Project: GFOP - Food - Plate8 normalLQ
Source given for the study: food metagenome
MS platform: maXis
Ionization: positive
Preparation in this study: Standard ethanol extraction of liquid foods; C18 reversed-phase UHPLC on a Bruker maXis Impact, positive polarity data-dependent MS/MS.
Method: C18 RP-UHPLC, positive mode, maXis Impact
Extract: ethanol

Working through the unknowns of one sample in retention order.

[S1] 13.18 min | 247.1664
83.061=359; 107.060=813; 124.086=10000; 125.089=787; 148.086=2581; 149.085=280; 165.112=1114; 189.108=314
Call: Tentative composition C12H19N6+.
Assigned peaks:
- 107.060 = C6H7N2+
- 124.086 = C6H10N3+
- 148.086 = C8H10N3+ (loss of C4H9N3)
- 165.112 = C8H13N4+ (loss of C4H6N2)

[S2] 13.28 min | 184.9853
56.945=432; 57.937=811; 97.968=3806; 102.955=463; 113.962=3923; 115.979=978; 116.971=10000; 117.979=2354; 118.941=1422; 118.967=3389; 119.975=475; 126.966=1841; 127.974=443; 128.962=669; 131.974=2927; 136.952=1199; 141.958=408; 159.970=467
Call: Likely inorganic or metal-containing ion.

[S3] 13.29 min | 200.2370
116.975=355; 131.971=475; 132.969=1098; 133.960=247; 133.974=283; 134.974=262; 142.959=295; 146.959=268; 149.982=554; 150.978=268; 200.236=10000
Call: Tentative composition C13H30N+.
